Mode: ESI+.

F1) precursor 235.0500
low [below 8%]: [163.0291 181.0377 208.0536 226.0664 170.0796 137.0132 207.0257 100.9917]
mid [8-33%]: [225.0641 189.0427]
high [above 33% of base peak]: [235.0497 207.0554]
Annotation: Likely metal adduct ion. Retention time: 0.5 min.

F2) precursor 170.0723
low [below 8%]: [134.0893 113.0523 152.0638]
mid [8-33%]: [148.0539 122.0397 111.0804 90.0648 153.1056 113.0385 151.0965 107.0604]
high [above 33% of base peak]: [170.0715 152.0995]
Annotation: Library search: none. No confident formula. Low-mass fragments fit 113.0385 C9H5+. Retention time: 0.5 min.

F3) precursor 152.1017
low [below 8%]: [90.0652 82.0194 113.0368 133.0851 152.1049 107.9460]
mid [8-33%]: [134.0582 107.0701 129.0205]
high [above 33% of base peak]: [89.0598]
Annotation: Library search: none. No confident formula. Low-mass fragments fit 107.0701 C4H11O3+. Retention time: 0.5 min.

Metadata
Organism: Homo sapiens
MS platform: maXis
Study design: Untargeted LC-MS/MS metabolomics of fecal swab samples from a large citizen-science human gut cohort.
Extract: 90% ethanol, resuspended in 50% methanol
Clinical group: unhealthy (not otherwise specified)
Material: feces
Study: AmericanGut3K dataset
